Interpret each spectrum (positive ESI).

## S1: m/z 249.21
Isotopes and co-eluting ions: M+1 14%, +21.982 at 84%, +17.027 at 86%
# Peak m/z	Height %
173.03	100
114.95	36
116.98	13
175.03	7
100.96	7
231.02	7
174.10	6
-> Ion formula probably C13H29O4+. This spectrum alone may not be enough to confirm it. Retention time: 36.5 min. Energy setting: 35.

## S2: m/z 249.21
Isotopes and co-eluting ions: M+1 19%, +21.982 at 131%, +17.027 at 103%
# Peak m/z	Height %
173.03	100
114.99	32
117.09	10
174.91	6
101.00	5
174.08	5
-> Ion formula probably C13H29O4+. This spectrum alone may not be enough to confirm it. Retention time: 36.6 min. Energy setting: 35.

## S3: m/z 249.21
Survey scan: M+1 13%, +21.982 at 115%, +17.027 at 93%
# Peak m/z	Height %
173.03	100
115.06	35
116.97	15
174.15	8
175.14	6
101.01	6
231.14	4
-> Ion formula probably C13H29O4+. This spectrum alone may not be enough to confirm it. Retention time: 37.0 min. Energy setting: 35.

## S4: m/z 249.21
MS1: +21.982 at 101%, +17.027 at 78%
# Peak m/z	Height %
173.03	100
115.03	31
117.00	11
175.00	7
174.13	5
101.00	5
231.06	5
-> Ion formula probably C13H29O4+. This spectrum alone may not be enough to confirm it. Retention time: 37.0 min. Energy setting: 35.

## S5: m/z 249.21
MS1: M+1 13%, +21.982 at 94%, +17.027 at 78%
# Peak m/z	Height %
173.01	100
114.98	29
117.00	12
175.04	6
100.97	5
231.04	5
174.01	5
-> Ion formula probably C13H29O4+. This spectrum alone may not be enough to confirm it. Retention time: 37.0 min. Energy setting: 35.

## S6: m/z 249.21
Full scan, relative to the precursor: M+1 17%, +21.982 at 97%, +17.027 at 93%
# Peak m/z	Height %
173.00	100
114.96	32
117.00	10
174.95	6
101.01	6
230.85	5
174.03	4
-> Ion formula probably C13H29O4+. This spectrum alone may not be enough to confirm it. Retention time: 37.3 min. Energy setting: 35.

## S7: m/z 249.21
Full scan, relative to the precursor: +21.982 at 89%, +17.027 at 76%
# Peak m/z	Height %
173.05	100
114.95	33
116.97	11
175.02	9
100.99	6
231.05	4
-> Ion formula probably C13H29O4+. This spectrum alone may not be enough to confirm it. Retention time: 37.5 min. Energy setting: 35.

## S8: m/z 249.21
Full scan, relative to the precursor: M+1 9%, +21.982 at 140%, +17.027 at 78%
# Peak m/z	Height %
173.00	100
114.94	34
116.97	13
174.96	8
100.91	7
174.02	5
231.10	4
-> Ion formula probably C13H29O4+. This spectrum alone may not be enough to confirm it. Retention time: 37.5 min. Energy setting: 35.

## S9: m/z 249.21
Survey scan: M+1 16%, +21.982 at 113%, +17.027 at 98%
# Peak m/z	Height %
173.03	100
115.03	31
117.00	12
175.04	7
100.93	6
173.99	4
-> Ion formula probably C13H29O4+. This spectrum alone may not be enough to confirm it. Retention time: 37.6 min. Energy setting: 35.

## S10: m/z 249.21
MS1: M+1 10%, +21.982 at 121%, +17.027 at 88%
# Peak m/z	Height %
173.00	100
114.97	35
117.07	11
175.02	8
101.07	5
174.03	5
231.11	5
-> Ion formula probably C13H29O4+. This spectrum alone may not be enough to confirm it. Retention time: 37.7 min. Energy setting: 35.

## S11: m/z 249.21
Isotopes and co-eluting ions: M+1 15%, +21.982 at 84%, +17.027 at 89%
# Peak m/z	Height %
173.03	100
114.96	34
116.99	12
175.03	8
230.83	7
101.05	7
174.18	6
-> Ion formula probably C13H29O4+. This spectrum alone may not be enough to confirm it. Retention time: 37.7 min. Energy setting: 35.

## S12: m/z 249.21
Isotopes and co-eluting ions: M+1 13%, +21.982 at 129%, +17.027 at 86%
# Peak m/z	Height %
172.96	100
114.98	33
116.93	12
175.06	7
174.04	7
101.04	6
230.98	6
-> Ion formula probably C13H29O4+. This spectrum alone may not be enough to confirm it. Retention time: 37.7 min. Energy setting: 35.

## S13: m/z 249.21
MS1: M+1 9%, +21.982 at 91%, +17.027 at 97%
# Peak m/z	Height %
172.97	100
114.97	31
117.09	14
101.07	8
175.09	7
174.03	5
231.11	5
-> Ion formula probably C13H29O4+. This spectrum alone may not be enough to confirm it. Retention time: 37.8 min. Energy setting: 35.

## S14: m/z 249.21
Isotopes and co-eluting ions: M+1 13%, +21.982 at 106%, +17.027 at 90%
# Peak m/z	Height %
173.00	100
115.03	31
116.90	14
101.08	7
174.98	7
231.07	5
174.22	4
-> Ion formula probably C13H29O4+. This spectrum alone may not be enough to confirm it. Retention time: 37.8 min. Energy setting: 35.

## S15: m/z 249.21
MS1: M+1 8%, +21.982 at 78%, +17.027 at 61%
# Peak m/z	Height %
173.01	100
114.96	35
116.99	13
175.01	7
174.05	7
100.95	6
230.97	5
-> Ion formula probably C13H29O4+. This spectrum alone may not be enough to confirm it. Retention time: 38.0 min. Energy setting: 35.

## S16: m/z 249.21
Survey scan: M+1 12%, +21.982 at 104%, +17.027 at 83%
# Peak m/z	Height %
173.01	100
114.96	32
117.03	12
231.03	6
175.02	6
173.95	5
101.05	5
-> Ion formula probably C13H29O4+. This spectrum alone may not be enough to confirm it. Retention time: 38.5 min. Energy setting: 35.

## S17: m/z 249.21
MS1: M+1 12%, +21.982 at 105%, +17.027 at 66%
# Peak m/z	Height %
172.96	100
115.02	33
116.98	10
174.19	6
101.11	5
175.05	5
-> Ion formula probably C13H29O4+. This spectrum alone may not be enough to confirm it. Retention time: 38.5 min. Energy setting: 35.

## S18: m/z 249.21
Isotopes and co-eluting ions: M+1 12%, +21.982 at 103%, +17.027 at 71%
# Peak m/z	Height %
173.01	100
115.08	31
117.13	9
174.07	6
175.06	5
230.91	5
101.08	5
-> Ion formula probably C13H29O4+. This spectrum alone may not be enough to confirm it. Retention time: 38.8 min. Energy setting: 35.

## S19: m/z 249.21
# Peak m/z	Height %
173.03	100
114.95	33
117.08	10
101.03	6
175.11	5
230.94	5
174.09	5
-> Ion formula probably C13H29O4+. This spectrum alone may not be enough to confirm it. The spectrum may be mixed. Retention time: 39.1 min. Energy setting: 35.

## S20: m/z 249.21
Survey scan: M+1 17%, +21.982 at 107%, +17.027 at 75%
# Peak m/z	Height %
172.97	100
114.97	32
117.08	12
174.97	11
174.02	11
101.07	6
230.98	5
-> Ion formula probably C13H29O4+. This spectrum alone may not be enough to confirm it. Retention time: 39.9 min. Energy setting: 35.

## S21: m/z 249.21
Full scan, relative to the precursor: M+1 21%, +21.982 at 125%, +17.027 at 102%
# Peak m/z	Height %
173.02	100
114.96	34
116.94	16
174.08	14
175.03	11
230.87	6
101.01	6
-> Ion formula probably C13H29O4+. This spectrum alone may not be enough to confirm it. Retention time: 39.9 min. Energy setting: 35.

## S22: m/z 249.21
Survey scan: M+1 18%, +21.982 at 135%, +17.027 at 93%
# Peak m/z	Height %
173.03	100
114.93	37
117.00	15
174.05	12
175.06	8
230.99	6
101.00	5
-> Ion formula probably C13H29O4+. This spectrum alone may not be enough to confirm it. Retention time: 40.1 min. Energy setting: 35.

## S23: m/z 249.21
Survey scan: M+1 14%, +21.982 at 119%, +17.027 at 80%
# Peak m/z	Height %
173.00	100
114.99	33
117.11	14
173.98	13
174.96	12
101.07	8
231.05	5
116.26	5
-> Ion formula probably C13H29O4+. This spectrum alone may not be enough to confirm it. Retention time: 40.1 min. Energy setting: 35.

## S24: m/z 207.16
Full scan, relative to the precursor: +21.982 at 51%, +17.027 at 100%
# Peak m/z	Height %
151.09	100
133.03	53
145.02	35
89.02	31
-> Ion formula probably C10H23O4+. This spectrum alone may not be enough to confirm it. Retention time: 40.1 min. Energy setting: 35.

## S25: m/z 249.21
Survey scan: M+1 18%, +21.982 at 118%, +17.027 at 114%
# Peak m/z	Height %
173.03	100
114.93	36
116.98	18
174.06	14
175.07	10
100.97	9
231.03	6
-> Ion formula probably C13H29O4+. This spectrum alone may not be enough to confirm it. Retention time: 40.1 min. Energy setting: 35.

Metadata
Species named by the depositors: Arabidopsis thaliana
Acquired on: LTQ-FT (Thermo Fisher Scientific)
Sample metadata: ecotype: T87; tissue: culture cell; organism: Arabidopsis thaliana
Data set: Arabidopsis thaliana T87 culture cell metabolite analysis
